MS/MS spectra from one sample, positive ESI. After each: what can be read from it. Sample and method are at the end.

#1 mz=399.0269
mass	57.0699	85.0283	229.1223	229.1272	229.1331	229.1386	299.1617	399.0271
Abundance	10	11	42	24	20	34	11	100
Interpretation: By mass alone: 85.0283 C4H5O2+, 57.0699 C4H9+. Energy setting: 30.

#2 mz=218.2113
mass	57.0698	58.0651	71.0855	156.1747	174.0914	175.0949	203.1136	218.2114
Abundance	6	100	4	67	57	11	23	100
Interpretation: Ion C12H28NO2+, likely [M+H]+ of C12H27NO2; structure open. Energy setting: 30.
Assigned peaks: m/z 57.0698 C4H9+; m/z 58.0651 C3H8N+; m/z 71.0855 C5H11+; m/z 156.1747 C10H22N+; m/z 218.2114 C12H28NO2+ precursor

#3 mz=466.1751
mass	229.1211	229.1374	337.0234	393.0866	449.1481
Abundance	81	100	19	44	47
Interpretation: Precursor loses NH3 to 449.1481. Energy setting: 30.

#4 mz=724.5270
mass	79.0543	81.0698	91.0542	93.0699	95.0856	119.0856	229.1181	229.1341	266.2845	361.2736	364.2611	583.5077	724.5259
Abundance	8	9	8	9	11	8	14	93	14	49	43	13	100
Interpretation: Tentatively the lipid PE O-36:5 (C41H74NO7P, [M+H]+). Energy setting: 30.
Assigned peaks: m/z 79.0543 C6H7+; m/z 81.0698 C6H9+; m/z 91.0542 C7H7+; m/z 93.0699 C7H9+; m/z 95.0856 C7H11+; m/z 119.0856 C9H11+; m/z 266.2845 C18H36N+; m/z 361.2736 C23H37O3+; m/z 364.2611 C18H39NO4P+; m/z 583.5077 C39H67O3+; m/z 724.5259 C41H75NO7P+ precursor

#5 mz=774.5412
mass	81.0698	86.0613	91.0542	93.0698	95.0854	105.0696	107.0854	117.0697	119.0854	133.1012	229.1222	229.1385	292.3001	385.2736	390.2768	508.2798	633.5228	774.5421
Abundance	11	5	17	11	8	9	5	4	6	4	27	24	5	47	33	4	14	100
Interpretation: Ion C45H77NO7P+, likely [M+H]+ of C45H76NO7P; structure open. Class: Glycerophospholipids. Energy setting: 30.
Assigned peaks: m/z 81.0698 C6H9+; m/z 91.0542 C7H7+; m/z 93.0698 C7H9+; m/z 95.0854 C7H11+; m/z 105.0696 C8H9+; m/z 107.0854 C8H11+; m/z 117.0697 C9H9+; m/z 119.0854 C9H11+; m/z 133.1012 C10H13+; m/z 292.3001 C20H38N+; m/z 385.2736 C25H37O3+; m/z 390.2768 C20H41NO4P+; m/z 633.5228 C43H69O3+; m/z 774.5421 C45H77NO7P+ precursor

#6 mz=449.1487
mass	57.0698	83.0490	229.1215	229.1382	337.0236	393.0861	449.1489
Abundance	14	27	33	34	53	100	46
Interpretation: Precursor loses C4H8 to 393.0861. By mass alone: 83.0490 C5H7O+, 57.0698 C4H9+. Energy setting: 30.

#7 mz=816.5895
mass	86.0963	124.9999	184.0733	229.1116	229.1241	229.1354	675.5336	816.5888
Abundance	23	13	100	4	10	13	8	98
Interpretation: Ion formula probably C46H84NNaO7P+. Class: Glycerophospholipids. This ion alone may not settle the call. Energy setting: 30.
Assigned peaks: m/z 86.0963 C5H12N+; m/z 816.5888 C46H84NNaO7P+ precursor

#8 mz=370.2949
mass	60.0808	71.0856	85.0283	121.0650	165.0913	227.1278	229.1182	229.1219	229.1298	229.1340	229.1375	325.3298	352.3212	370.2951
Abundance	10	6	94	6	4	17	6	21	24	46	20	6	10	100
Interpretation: Ion C21H40NO4+, likely [M]+ of C21H40NO4; structure open. Class: Fatty Acyls. Energy setting: 30.
Assigned peaks: m/z 60.0808 C3H10N+; m/z 71.0856 C5H11+; m/z 85.0283 C4H5O2+; m/z 121.0650 C8H9O+; m/z 165.0913 C10H13O2+; m/z 227.1278 C12H19O4+; m/z 370.2951 C21H40NO4+ precursor
